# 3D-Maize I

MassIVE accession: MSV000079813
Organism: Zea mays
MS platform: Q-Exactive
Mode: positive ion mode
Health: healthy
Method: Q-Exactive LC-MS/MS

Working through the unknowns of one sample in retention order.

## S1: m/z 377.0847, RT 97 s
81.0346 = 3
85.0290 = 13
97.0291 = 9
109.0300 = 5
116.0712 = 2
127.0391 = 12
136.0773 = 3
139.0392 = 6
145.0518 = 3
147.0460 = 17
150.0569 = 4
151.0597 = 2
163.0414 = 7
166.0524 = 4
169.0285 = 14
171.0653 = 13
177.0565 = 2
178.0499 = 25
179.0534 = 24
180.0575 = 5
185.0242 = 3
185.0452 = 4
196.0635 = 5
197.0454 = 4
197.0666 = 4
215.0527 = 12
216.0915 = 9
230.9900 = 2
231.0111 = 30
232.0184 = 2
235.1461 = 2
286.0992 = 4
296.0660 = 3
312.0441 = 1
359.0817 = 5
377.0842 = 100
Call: Best ion formula, uncertain: C16H18NaO9+. Confidence 0.79.
Peak formulas, by exact mass: m/z 377.0842 C16H18NaO9+ precursor | m/z 231.0111 C6H8NaO8+ | m/z 215.0527 C7H12NaO6+ | m/z 197.0666 C6H13O7+ | m/z 197.0454 C9H9O5+ | m/z 185.0452 C8H9O5+ | m/z 171.0653 C8H11O4+ | m/z 139.0392 C7H7O3+ | m/z 127.0391 C6H7O3+ | m/z 97.0291 C5H5O2+ | m/z 85.0290 C4H5O2+ | m/z 81.0346 C5H5O+
Structure candidates for C16H18O9 [M+Na]+, most likely first: 13% Chlorogenic Acid, O=C(C=Cc1ccc(O)c(O)c1)OC1CC(O)(C(=O)O)CC(O)C1O | 4% O=C(C=Cc1ccc(O)c(O)c1)OC1CC(O)CC(O)(C(=O)O)C1O | 83% other

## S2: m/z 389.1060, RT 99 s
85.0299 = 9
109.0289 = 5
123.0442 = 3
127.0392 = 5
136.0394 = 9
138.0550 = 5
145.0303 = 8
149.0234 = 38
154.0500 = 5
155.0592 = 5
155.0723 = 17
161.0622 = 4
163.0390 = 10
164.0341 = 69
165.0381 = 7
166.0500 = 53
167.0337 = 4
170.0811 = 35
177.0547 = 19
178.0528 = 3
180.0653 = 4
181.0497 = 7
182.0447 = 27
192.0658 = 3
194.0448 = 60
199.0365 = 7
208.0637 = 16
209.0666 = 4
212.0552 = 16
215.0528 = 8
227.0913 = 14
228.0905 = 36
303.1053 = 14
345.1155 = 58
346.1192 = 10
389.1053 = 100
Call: The ion is C14H22NaO11+. Another ion of the same compound would help confirm this. Much of the strong signal is not assigned to this ion.

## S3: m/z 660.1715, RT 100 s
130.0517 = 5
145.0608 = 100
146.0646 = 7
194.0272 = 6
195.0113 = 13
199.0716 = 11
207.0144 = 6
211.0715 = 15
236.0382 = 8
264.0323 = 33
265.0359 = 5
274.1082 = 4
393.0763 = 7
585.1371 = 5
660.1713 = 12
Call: Ion C26H34N3O15S+, likely [M+H]+ of C26H33N3O15S; structure open. Class: Carboxylic acids and derivatives. Confidence 0.87.
Peak formulas, by exact mass: m/z 660.1713 C26H34N3O15S+ precursor | m/z 393.0763 C17H17N2O7S+ | m/z 236.0382 C11H10NO3S+ | m/z 211.0715 C9H11N2O4+ | m/z 207.0144 C6H7O8+ | m/z 199.0716 C8H11N2O4+ | m/z 195.0113 C9H7O3S+ | m/z 194.0272 C9H8NO2S+ | m/z 145.0608 C5H9N2O3+

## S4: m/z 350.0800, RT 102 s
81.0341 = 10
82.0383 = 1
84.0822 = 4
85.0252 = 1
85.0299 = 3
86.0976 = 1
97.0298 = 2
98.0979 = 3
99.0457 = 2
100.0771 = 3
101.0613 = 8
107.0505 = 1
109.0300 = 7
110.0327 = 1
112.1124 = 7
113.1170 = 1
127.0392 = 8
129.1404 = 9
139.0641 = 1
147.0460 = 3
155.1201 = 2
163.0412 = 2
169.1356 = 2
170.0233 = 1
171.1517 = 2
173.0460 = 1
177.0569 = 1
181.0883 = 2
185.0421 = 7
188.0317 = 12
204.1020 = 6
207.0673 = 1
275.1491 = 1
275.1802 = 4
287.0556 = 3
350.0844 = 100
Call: Fragments with one fitting formula: 127.0392 C6H7O3+, 112.1124 C7H14N+, 81.0341 C5H5O+. No formula scored well. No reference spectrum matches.

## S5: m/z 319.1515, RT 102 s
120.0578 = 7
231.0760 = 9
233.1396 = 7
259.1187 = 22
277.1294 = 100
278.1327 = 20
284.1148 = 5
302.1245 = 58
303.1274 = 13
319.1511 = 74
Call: Best ion formula, uncertain: C14H19N6O3+. Confidence 0.77.
Peak formulas, by exact mass: m/z 319.1511 C14H19N6O3+ precursor | m/z 302.1245 C14H16N5O3+ (NH3 lost) | m/z 284.1148 C14H14N5O2+ (H2O + NH3 lost) | m/z 277.1294 C13H17N4O3+ (CH2N2 lost) | m/z 259.1187 C13H15N4O2+ (CH4N2O lost) | m/z 233.1396 C12H17N4O+ (C2H2N2O2 lost)

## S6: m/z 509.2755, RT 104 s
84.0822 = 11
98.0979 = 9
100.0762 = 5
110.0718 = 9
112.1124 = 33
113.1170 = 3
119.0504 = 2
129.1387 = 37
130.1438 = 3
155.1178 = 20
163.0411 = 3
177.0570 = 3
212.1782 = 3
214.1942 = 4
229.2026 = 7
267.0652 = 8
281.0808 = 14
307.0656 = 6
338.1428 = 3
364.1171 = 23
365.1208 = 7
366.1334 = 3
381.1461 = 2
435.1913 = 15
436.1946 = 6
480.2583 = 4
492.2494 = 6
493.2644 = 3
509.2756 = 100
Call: Ion C28H37N4O5+, likely [M+H]+ of C28H36N4O5; structure open. Confidence 0.80.
Peak formulas, by exact mass: m/z 509.2756 C28H37N4O5+ precursor | m/z 492.2494 C28H34N3O5+ (NH3 lost) | m/z 435.1913 C25H27N2O5+ (C3H10N2 lost) | m/z 381.1461 C21H21N2O5+ | m/z 364.1171 C19H16N4O4+• | m/z 281.0808 C17H13O4+ | m/z 267.0652 C16H11O4+ | m/z 229.2026 C11H25N4O+ | m/z 155.1178 C8H15N2O+ | m/z 129.1387 C7H17N2+ | m/z 119.0504 C8H7O+ | m/z 112.1124 C7H14N+ | m/z 110.0718 C5H8N3+ | m/z 100.0762 C5H10NO+

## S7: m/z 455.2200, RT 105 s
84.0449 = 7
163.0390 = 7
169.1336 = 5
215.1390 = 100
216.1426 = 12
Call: Fragments with one fitting formula: 84.0449 C4H6NO+. Ranked ion formulas (unconfirmed): C22H35N2O6S+ (96% of fragment height). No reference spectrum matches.

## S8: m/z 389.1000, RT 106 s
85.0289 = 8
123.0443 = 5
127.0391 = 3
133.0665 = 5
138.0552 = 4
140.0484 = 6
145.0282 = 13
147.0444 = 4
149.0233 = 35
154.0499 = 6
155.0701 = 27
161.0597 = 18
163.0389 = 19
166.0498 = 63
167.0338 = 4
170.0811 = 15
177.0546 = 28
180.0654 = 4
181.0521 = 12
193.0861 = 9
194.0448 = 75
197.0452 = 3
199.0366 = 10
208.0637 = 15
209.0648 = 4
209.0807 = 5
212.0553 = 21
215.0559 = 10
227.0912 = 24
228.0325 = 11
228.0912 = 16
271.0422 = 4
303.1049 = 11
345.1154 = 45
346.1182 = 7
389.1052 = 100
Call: Fragments with one fitting formula: 123.0443 C7H7O2+, 85.0289 C4H5O2+. No formula scored well. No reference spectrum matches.

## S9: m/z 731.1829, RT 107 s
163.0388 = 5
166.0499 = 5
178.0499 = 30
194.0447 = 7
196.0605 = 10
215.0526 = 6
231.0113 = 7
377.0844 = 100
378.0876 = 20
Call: Best ion formula, uncertain: C32H36NaO18+. Another ion of the same compound would help confirm this. Confidence 0.73.
Peak formulas, by exact mass: m/z 377.0844 C16H18NaO9+ | m/z 231.0113 C6H8NaO8+ | m/z 215.0526 C7H12NaO6+ | m/z 163.0388 C9H7O3+

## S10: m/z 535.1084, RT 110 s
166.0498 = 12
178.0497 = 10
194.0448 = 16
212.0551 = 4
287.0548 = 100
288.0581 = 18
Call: The ion is C24H23O14+. Class: Flavonoids. A better scan would help confirm this. Confidence 0.98.
Peak formulas, by exact mass: m/z 287.0548 C15H11O6+

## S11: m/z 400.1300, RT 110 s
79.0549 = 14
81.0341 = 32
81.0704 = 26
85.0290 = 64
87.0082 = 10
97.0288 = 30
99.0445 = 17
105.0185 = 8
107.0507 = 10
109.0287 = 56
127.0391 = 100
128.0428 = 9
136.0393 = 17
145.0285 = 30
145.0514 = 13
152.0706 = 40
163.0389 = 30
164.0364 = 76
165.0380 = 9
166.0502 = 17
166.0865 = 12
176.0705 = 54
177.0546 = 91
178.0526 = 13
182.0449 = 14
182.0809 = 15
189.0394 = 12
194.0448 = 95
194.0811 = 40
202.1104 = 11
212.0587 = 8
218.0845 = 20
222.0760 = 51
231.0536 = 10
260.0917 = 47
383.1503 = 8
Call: Fragments with one fitting formula: 145.0514 C7H5N4+, 127.0391 C6H7O3+, 109.0287 C6H5O2+, 105.0185 C3H5O4+, 99.0445 C5H7O2+, 97.0288 C5H5O2+, 87.0082 C3H3O3+, 85.0290 C4H5O2+, 81.0704 C6H9+, 81.0341 C5H5O+, 79.0549 C6H7+. Ranked ion formulas (unconfirmed): C23H18N3O4+ (93% of fragment height); C20H19FN3O5+ (100% of fragment height). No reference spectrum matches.

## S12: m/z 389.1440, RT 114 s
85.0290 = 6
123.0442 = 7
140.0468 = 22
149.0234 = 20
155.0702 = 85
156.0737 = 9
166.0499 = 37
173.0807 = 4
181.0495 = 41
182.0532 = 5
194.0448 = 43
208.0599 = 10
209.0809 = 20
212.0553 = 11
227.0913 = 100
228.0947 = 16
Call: [M+H]+ of C17H24O10; a weak lead is COc1cc(C(=O)CCOC2OC(CO)C(O)C(O)C2O)cc(OC)c1O or something close to it. Confidence 0.51.
Peak formulas, by exact mass: m/z 227.0913 C11H15O5+ | m/z 209.0809 C11H13O4+ | m/z 181.0495 C9H9O4+ | m/z 173.0807 C8H13O4+ | m/z 155.0702 C8H11O3+ | m/z 149.0234 C8H5O3+ | m/z 140.0468 C7H8O3+• | m/z 123.0442 C7H7O2+ | m/z 85.0290 C4H5O2+

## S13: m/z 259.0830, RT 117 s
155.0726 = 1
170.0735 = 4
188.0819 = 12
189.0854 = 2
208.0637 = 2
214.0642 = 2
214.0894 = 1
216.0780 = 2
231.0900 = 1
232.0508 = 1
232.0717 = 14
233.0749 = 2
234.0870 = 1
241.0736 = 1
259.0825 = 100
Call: Precursor loses HCN to 232.0717, HNCO to 216.0780. Ranked ion formulas (unconfirmed): C12H11N4O3+ (43% of fragment height). Top candidate: [M+H]+ of C12H10N4O3. If C12H11N4O3+: peaks explained: 241.0736 C12H9N4O2+, 232.0717 C11H10N3O3+, 216.0780 C11H10N3O2+, 188.0819 C10H10N3O+. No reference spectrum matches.

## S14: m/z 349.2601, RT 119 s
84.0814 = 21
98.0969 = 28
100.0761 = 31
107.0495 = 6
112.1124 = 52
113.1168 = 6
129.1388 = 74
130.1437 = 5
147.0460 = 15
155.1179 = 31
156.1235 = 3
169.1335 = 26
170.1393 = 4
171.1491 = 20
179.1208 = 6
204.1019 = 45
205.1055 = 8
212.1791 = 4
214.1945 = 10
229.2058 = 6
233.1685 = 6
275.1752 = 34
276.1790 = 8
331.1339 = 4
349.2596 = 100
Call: Best ion formula, uncertain: C19H33N4O2+. Confidence 0.61.
Peak formulas, by exact mass: m/z 349.2596 C19H33N4O2+ precursor | m/z 275.1752 C16H23N2O2+ (C3H10N2 lost) | m/z 204.1019 C12H14NO2+ | m/z 171.1491 C9H19N2O+ | m/z 169.1335 C9H17N2O+ | m/z 155.1179 C8H15N2O+ | m/z 129.1388 C7H17N2+ | m/z 112.1124 C7H14N+ | m/z 107.0495 C7H7O+ | m/z 100.0761 C5H10NO+ | m/z 98.0969 C6H12N+ | m/z 84.0814 C5H10N+
Structure candidates for C19H32N4O2 [M+H]+, most likely first: 9% 8-(4-hydroxyphenyl)-1,5,9,13-tetrazacycloheptadecan-6-one, OC1=NCCCNCCCCNCCCNC(c2ccc(O)cc2)C1 (in silico) | 4% 8-(3-hydroxyphenyl)-1,5,9,13-tetrazacycloheptadecan-6-one, O=C1CC(c2cccc(O)c2)NCCCNCCCCNCCCN1 | 3% NCCCNCCCCNCCCNC(=O)C=Cc1ccc(O)cc1 (in silico) | 84% other

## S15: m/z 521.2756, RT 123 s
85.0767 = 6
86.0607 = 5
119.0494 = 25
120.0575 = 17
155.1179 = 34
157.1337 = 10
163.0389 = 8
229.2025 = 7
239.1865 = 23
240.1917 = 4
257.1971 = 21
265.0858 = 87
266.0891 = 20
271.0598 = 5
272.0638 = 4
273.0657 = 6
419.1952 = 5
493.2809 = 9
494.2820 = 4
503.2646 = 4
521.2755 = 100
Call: Best ion formula, uncertain: C29H37N4O5+. Confidence 0.63.
Peak formulas, by exact mass: m/z 521.2755 C29H37N4O5+ precursor | m/z 503.2646 C29H35N4O4+ (H2O lost) | m/z 493.2809 C28H37N4O4+ (CO lost) | m/z 273.0657 C17H9N2O2+ | m/z 265.0858 C17H13O3+ | m/z 257.1971 C12H25N4O2+ | m/z 239.1865 C12H23N4O+ | m/z 229.2025 C11H25N4O+ | m/z 163.0389 C9H7O3+ | m/z 157.1337 C8H17N2O+ | m/z 155.1179 C8H15N2O+ | m/z 120.0575 C8H8O+• | m/z 119.0494 C8H7O+ | m/z 86.0607 C4H8NO+ | m/z 85.0767 C4H9N2+

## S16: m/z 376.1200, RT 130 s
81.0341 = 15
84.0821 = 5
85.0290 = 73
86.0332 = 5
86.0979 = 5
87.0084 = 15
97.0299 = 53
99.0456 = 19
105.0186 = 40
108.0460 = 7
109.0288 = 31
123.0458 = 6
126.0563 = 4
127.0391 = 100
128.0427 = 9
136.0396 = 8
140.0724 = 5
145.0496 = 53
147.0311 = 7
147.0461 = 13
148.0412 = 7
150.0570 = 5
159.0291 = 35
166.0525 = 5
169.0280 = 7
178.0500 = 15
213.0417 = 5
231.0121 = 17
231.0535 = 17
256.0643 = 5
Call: Fragments with one fitting formula: 127.0391 C6H7O3+, 109.0288 C6H5O2+, 105.0186 C3H5O4+, 87.0084 C3H3O3+, 85.0290 C4H5O2+, 81.0341 C5H5O+. No formula scored well. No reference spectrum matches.
